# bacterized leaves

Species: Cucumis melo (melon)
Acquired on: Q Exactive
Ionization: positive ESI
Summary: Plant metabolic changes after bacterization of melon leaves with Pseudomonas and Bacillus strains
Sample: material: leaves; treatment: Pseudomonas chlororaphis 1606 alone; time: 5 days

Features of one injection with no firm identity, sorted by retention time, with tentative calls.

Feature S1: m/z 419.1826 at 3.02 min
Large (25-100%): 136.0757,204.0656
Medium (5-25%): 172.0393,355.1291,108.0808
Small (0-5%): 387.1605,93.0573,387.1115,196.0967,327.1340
Small ions: 136.0757 C8H10NO+, 108.0808 C7H10N+. Candidate ion formulas, none certain: C21H27N2O7+ 0.29. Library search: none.

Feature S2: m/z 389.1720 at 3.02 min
Large (25-100%): 204.0656 [C11H10NO3+]
Medium (5-25%): 172.0392 [C10H6NO2+],357.1447 [C19H21N2O5+]
Small (0-5%): 136.0756,166.0860,138.0915,144.0445,287.1028,110.0963,357.1067
Ion C20H25N2O6+, likely [M+H]+ of C20H24N2O6; structure open. Estimated probability 0.74.

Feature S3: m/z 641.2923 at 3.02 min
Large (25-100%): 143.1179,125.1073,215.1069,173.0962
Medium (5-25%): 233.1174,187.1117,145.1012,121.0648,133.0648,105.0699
Small ions: 145.1012 C11H13+, 143.1179 C7H15N2O+, 125.1073 C7H13N2+, 121.0648 C8H9O+, 105.0699 C8H9+. Candidate ion formulas, none certain: C30H45N2O13+ 0.41. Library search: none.

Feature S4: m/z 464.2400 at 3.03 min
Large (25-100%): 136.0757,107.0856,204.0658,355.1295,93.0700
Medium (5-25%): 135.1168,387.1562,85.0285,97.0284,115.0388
Small ions: 136.0757 C8H10NO+, 135.1168 C10H15+, 115.0388 C5H7O3+, 107.0856 C8H11+, 97.0284 C5H5O2+, 93.0700 C7H9+, 85.0285 C4H5O2+. Candidate ion formulas, none certain: C23H34N3O7+ 0.43. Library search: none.

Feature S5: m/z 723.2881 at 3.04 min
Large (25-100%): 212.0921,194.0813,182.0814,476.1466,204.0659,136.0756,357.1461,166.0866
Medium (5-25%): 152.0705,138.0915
Small ions: 138.0915 C8H12NO+, 136.0756 C8H10NO+. No formula scored well. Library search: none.

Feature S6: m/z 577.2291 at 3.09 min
Large (25-100%): 177.0547 [C10H9O3+],193.0496 [C10H9O4+]
Medium (5-25%): 145.0284 [C9H5O2+],161.0235 [C9H5O3+],321.0970 [C16H17O7+]
Small (0-5%): 133.0282 [C8H5O2+],339.1079 [C16H19O8+],117.0337,577.2233 [C29H37O12+ precursor],195.0653
Ion formula probably C29H37O12+. Estimated probability 0.87.

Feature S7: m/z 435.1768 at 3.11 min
Large (25-100%): 371.1242 [C19H19N2O6+],311.1026,339.0977 [C18H15N2O5+],403.1509 [C20H23N2O7+],343.1294 [C18H19N2O5+],136.0757 [C8H10NO+],259.1075 [C14H15N2O3+],325.1185 [C18H17N2O4+],315.1325 [C17H19N2O4+]
Medium (5-25%): 283.1059 [C13H17NO6+•]
Ion C21H27N2O8+, likely [M+H]+ of C21H26N2O8; structure open. Estimated probability 0.81.

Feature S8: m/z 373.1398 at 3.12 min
Large (25-100%): 206.0449 [C10H8NO4+],359.1240 [C18H19N2O6+],341.1134 [C18H17N2O5+]
Medium (5-25%): 313.1180 [C17H17N2O4+],295.1074 [C17H15N2O3+],323.1026 [C18H15N2O4+],108.0808 [C7H10N+],136.0757 [C8H10NO+],267.1125 [C16H15N2O2+]
Small (0-5%): 188.0338 [C10H6NO3+]
Ion C19H21N2O6+, likely [M+H]+ of C19H20N2O6; structure open. Estimated probability 0.86.

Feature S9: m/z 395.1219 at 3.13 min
Large (25-100%): 395.1216 [C19H20N2NaO6+ precursor],242.0425 [C11H9NNaO4+]
Medium (5-25%): 230.0421 [C10H9NNaO4+]
Small (0-5%): 191.8242,367.1270,275.8977,191.8413,343.0771,283.3334,282.0609
Ion C19H20N2NaO6+, likely [M+Na]+ of C19H20N2O6; structure open. This ion alone may not settle the call. Estimated probability 0.80.

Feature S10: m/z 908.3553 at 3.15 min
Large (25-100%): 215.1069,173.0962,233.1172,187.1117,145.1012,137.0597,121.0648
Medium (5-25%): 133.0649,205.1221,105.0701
Small ions: 145.1012 C11H13+, 121.0648 C8H9O+, 105.0701 C8H9+. No formula scored well. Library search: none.

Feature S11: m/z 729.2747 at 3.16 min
Large (25-100%): 482.1687 [C26H25N3NaO5+],573.2078,541.1821,329.0897,729.2770 [C36H42N4NaO11+ precursor],558.1860
Medium (5-25%): 497.1931,572.2003,540.1742,484.1836
Ion C36H42N4NaO11+, likely [M+Na]+ of C36H42N4O11; structure open. This ion alone may not settle the call. Estimated probability 0.71.

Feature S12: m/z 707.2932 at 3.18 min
Large (25-100%): 550.2182 [C29H32N3O8+],551.2266 [C31H35O9+],568.2288 [C29H34N3O9+]
Medium (5-25%): 518.1922 [C28H28N3O7+],472.1486 [C26H22N3O6+],657.2576 [C35H37N4O9+],454.1407 [C26H20N3O5+],397.1407 [C21H21N2O6+],339.1325 [C19H19N2O4+],166.0864 [C9H12NO2+]
Ion C36H43N4O11+, likely [M+H]+ of C36H42N4O11; structure open. Estimated probability 0.76.

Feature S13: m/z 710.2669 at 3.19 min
Large (25-100%): 151.0390 [C8H7O3+],212.0918 [C10H14NO4+],173.0963 [C12H13O+],215.1071 [C14H15O2+]
Medium (5-25%): 187.1121 [C13H15O+],233.1169 [C14H17O3+],145.1011 [C11H13+],121.0648 [C8H9O+],133.0650 [C9H9O+],197.0958 [C14H13O+]
Ion formula probably C33H44NO16+. Estimated probability 0.75.

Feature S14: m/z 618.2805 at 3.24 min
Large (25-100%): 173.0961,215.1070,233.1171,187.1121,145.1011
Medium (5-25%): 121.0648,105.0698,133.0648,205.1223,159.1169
Small ions: 159.1169 C12H15+, 145.1011 C11H13+, 121.0648 C8H9O+, 105.0698 C8H9+. No formula scored well. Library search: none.

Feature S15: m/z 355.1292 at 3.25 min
Large (25-100%): 136.0757 [C8H10NO+],204.0654 [C11H10NO3+],172.0395 [C10H6NO2+]
Medium (5-25%): 108.0807 [C7H10N+],327.1350 [C18H19N2O4+],194.0814 [C10H12NO3+],355.1289 [C19H19N2O5+ precursor],295.1076 [C17H15N2O3+],323.1016 [C18H15N2O4+],341.1136 [C18H17N2O5+]
Ion formula probably C19H19N2O5+. This ion alone may not settle the call. Estimated probability 0.68.

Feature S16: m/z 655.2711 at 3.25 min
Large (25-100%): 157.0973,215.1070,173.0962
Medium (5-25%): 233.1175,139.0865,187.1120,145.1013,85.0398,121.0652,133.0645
Small ions: 157.0973 C7H13N2O2+, 145.1013 C11H13+, 121.0652 C8H9O+, 85.0398 C3H5N2O+. Candidate ion formulas, none certain: C30H43N2O14+ 0.44. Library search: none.

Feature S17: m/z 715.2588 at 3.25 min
Large (25-100%): 715.2591 [C35H40N4NaO11+ precursor],527.1689,429.1635
Medium (5-25%): 179.0555,559.1920,683.2382,273.0975,299.0764,272.0890,327.0957 [C15H16N2NaO5+]
Ion formula probably C35H40N4NaO11+. Estimated probability 0.50.

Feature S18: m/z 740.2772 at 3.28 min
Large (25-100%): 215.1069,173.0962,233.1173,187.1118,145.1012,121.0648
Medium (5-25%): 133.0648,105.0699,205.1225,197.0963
Candidate ion formulas, none certain: C34H46NO17+ 0.81. Top candidate: [M+NH4]+ of C34H42O17. Assuming C34H46NO17+: assigned ions: 233.1173 C14H17O3+, 215.1069 C14H15O2+, 205.1225 C13H17O2+, 197.0963 C14H13O+, 187.1118 C13H15O+, 173.0962 C12H13O+, 145.1012 C11H13+, 133.0648 C9H9O+, 121.0648 C8H9O+, 105.0699 C8H9+. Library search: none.

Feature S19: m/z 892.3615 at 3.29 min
Large (25-100%): 215.1069 [C14H15O2+],173.0962 [C12H13O+],233.1174 [C14H17O3+],161.0598 [C10H9O2+],131.0492 [C9H7O+],187.1125 [C13H15O+],145.1011 [C11H13+],133.0649 [C9H9O+],205.1226 [C13H17O2+]
Medium (5-25%): 121.0647 [C8H9O+]
Ion formula probably C43H58NO19+. Estimated probability 0.81.

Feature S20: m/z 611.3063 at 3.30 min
Large (25-100%): 611.3075 [C29H48NaO12+ precursor],113.0711,593.2953 [C29H46NaO11+],567.3151 [C28H48NaO10+],549.3026 [C28H46NaO9+],289.0518 [C9H14NaO9+],345.2403 [C20H34NaO3+]
Medium (5-25%): 173.0960 [C12H13O+],215.1067 [C14H15O2+],525.2971
Ion C29H48NaO12+, likely [M+Na]+ of C29H48O12; structure open. A better scan would help confirm this. Estimated probability 0.80.

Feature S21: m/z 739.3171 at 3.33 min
Large (25-100%): 215.1069 [C14H15O2+],173.0962 [C12H13O+],233.1173 [C14H17O3+],187.1117 [C13H15O+],205.1226 [C13H17O2+],145.1012 [C11H13+],121.0648 [C8H9O+]
Medium (5-25%): 133.0648 [C9H9O+],105.0700 [C8H9+],159.1168 [C12H15+]
Ion formula probably C36H51O16+. This ion alone may not settle the call. Estimated probability 0.88.

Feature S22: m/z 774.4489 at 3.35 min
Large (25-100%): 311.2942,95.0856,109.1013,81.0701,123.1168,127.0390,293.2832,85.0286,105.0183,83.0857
Small ions: 127.0390 C6H7O3+, 123.1168 C9H15+, 109.1013 C8H13+, 105.0183 C3H5O4+, 95.0856 C7H11+, 85.0286 C4H5O2+, 83.0857 C6H11+, 81.0701 C6H9+. No formula scored well. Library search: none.

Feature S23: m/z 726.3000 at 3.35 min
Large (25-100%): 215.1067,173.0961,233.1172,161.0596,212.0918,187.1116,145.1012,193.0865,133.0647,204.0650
Small ions: 145.1012 C11H13+. Candidate ion formulas, none certain: C34H48NO16+ 0.14. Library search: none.

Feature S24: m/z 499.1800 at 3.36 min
Large (25-100%): 173.0961 [C12H13O+],215.1069 [C14H15O2+],187.1119 [C13H15O+],145.1011 [C11H13+],105.0699 [C8H9+],159.1169 [C12H15+],205.1220 [C13H17O2+],233.1165 [C14H17O3+]
Medium (5-25%): 121.0647 [C8H9O+],133.0646 [C9H9O+]
Ion formula probably C23H31O12+. Estimated probability 0.81.

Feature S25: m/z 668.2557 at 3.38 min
Large (25-100%): 173.0962 [C12H13O+],215.1069 [C14H15O2+],233.1176 [C14H17O3+],187.1116 [C13H15O+],145.1009 [C11H13+]
Medium (5-25%): 133.0648 [C9H9O+],121.0646 [C8H9O+],197.0961 [C14H13O+],105.0702 [C8H9+],205.1227 [C13H17O2+]
Ion C31H42NO15+, likely [M+NH4]+ of C31H38O15; structure open. Estimated probability 0.72.

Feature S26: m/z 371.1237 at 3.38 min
Large (25-100%): 357.1086 [C18H17N2O6+],136.0756 [C8H10NO+],339.0976 [C18H15N2O5+],311.1021 [C17H15N2O4+]
Medium (5-25%): 122.0602 [C7H8NO+],94.0651 [C6H8N+],293.0934 [C17H13N2O3+],204.0653 [C11H10NO3+]
Small (0-5%): 371.1278 [C19H19N2O6+ precursor],271.1082 [C15H15N2O3+]
Ion formula probably C19H19N2O6+. Estimated probability 0.81.

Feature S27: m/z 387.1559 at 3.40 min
Large (25-100%): 136.0757 [C8H10NO+],204.0656 [C11H10NO3+]
Medium (5-25%): 172.0392 [C10H6NO2+],355.1294 [C19H19N2O5+],108.0808 [C7H10N+]
Small (0-5%): 164.0707 [C9H10NO2+],93.0573
Ion C20H23N2O6+, likely [M+H]+ of C20H22N2O6; structure open. This ion alone may not settle the call. Estimated probability 0.90.

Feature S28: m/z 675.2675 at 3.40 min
Large (25-100%): 472.1499 [C26H22N3O6+],657.2568 [C35H37N4O9+],150.0915 [C9H12NO+],454.1396 [C26H20N3O5+],166.0866 [C9H12NO2+],504.1764 [C27H26N3O7+],492.1764 [C26H26N3O7+]
Medium (5-25%): 625.2267 [C34H33N4O8+],138.0918 [C8H12NO+],460.1913
Ion C35H39N4O10+, likely [M+H]+ of C35H38N4O10; structure open. Class: Tetrapyrroles and derivatives. Estimated probability 0.90.

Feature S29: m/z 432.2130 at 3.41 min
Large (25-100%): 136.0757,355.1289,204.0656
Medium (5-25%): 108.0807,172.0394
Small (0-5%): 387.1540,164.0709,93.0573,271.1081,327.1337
Candidate ion formulas, none certain: C22H30N3O6+ 0.77. Top candidate: [M+H]+ of C22H29N3O6. Assuming C22H30N3O6+: assigned ions: 387.1540 C20H23N2O6+, 355.1289 C19H19N2O5+, 204.0656 C11H10NO3+, 172.0394 C10H6NO2+, 136.0757 C8H10NO+, 108.0807 C7H10N+. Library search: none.

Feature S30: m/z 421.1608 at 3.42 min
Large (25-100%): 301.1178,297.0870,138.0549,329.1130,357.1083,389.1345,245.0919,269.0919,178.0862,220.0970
Reads as metal adduct ion. Estimated probability 0.59.

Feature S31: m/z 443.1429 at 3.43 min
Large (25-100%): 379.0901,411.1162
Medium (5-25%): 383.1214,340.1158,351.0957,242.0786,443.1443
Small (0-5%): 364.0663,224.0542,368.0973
Precursor loses CH4O to 411.1162, C2H4O2 to 383.1214. Candidate ion formulas, none certain: C20H24N2NaO8+ 0.15. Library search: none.

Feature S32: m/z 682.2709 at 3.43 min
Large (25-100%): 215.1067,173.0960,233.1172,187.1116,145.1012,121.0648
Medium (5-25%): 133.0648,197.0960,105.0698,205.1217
Candidate ion formulas, none certain: C32H44NO15+ 0.76. Top candidate: [M+NH4]+ of C32H40O15. Assuming C32H44NO15+: main product ions: 233.1172 C14H17O3+, 215.1067 C14H15O2+, 205.1217 C13H17O2+, 197.0960 C14H13O+, 187.1116 C13H15O+, 173.0960 C12H13O+, 145.1012 C11H13+, 133.0648 C9H9O+, 121.0648 C8H9O+, 105.0698 C8H9+. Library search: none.

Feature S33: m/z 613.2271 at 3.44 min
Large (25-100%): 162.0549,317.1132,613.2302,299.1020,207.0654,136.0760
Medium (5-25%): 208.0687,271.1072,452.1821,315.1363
Small ions: 136.0760 C8H10NO+. No formula scored well. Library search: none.

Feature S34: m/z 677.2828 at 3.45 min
Large (25-100%): 301.1179 [C16H17N2O4+],319.1288 [C16H19N2O5+],259.1075 [C14H15N2O3+]
Medium (5-25%): 204.0658 [C11H10NO3+],337.1395 [C16H21N2O6+],273.1227 [C15H17N2O3+],255.1125 [C15H15N2O2+]
Small (0-5%): 283.1069 [C16H15N2O3+],309.1227,150.0916
Ion formula probably C35H41N4O10+. A better scan would help confirm this. Estimated probability 0.83.
